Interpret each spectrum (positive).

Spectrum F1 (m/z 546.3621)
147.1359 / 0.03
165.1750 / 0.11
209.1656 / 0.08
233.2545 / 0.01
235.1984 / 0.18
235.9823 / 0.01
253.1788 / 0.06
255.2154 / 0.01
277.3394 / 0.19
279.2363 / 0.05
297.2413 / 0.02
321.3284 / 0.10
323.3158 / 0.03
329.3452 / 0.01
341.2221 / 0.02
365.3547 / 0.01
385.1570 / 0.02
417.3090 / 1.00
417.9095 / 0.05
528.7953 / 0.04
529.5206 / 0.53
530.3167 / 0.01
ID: The ion is C28H52NO9+. This scan alone may not settle the call. Much of the strong signal is not assigned to this ion. RT = 16.8 min

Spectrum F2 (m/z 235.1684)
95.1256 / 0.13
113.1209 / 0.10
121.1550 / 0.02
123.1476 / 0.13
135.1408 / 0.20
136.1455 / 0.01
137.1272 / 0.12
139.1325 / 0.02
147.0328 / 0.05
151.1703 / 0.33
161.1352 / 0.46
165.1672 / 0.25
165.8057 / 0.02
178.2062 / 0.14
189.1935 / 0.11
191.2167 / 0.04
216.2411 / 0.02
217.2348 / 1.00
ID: The ion is C15H23O2+. This scan alone may not settle the call. Much of the strong signal is not assigned to this ion. RT = 16.7 min

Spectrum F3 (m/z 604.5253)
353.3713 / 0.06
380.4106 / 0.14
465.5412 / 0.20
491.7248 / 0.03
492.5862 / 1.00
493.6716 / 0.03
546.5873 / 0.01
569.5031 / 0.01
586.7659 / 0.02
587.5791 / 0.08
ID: Likely inorganic or metal-containing ion. This scan alone may not settle the call. Confidence 0.78. RT = 16.9 min

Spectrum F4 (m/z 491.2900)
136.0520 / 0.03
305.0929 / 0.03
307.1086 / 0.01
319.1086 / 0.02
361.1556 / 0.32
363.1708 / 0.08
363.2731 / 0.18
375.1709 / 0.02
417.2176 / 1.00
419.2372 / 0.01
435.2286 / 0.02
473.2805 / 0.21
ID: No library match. Tentative formulas, best first: C27H43N2O4S+ (100% of fragment height). Losses from the precursor: H2O to 473.2805. RT = 16.8 min

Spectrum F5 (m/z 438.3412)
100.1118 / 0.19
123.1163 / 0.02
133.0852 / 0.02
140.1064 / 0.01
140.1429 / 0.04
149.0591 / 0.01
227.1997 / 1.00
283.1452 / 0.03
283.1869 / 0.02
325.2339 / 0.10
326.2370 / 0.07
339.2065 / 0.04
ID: Tentatively CCCCCCCCCCCC(=O)OCCOCCOCCOCCOCCO or a related isomer (C22H44O7, [M+NH4]+). Likely class: Fatty Acyls. Confidence 0.68. RT = 17.0 min.
Structure candidates for C22H44O7 [M+NH4]+, most likely first: CCCCCCCCCCCC(=O)OCCOCCOCCOCCOCCO 0.68; none of these 0.32
Assigned peaks: 227.1997 C14H27O2+

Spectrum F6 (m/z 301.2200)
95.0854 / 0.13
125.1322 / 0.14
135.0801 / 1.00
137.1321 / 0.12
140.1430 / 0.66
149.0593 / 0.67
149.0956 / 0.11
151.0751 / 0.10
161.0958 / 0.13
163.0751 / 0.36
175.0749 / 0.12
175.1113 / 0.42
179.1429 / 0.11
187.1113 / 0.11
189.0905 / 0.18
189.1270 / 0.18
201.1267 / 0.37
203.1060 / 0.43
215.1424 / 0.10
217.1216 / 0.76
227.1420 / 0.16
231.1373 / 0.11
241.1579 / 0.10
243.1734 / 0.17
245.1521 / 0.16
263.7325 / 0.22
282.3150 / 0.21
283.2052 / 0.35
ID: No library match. Formula: undetermined. Low-mass fragments fit 137.1321 C10H17+, 125.1322 C9H17+, 95.0854 C7H11+. RT = 16.8 min

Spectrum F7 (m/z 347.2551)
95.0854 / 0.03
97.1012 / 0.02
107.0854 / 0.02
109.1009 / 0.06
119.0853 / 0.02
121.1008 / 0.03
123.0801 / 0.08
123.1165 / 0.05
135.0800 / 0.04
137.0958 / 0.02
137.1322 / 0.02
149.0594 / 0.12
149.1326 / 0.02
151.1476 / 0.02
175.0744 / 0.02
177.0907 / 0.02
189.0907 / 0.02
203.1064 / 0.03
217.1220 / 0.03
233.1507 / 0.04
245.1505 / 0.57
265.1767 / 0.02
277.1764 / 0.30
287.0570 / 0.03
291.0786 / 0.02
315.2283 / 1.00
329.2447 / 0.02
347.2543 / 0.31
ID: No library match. Tentative formulas, best first: C20H36NaO3+ (88% of fragment height); C17H35N2O5+ (88% of fragment height). Losses from the precursor: CH4O to 315.2283. Low-mass fragments fit 109.1009 C8H13+. RT = 17.0 min

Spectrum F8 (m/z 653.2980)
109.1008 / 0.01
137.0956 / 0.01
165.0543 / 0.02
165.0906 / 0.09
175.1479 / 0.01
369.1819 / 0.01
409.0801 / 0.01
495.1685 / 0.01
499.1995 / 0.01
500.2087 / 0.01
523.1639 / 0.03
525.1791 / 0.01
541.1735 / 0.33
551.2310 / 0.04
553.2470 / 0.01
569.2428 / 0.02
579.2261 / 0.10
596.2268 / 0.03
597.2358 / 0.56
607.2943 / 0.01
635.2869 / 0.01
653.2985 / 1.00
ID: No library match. Tentative formulas, best first: C29H49O16+ (98% of fragment height); C42H41N2O5+ (100% of fragment height). Top candidate: [M+H]+ of C29H48O16. Assuming C29H49O16+: peaks explained: 597.2358 C25H41O16+, 579.2261 C25H39O15+, 551.2310 C24H39O14+, 541.1735 C21H33O16+, 523.1639 C21H31O15+, 165.0906 C10H13O2+. Losses from the precursor: C4H8 to 597.2358. RT = 16.9 min

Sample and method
Organism or sample type: Homo sapiens
MS platform: LTQ Orbitrap Velos
Method: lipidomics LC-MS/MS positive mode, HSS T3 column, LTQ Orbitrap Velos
Time: 0 h
Treatment: mock infection
Material: primary human airway epithelial cells
Dataset: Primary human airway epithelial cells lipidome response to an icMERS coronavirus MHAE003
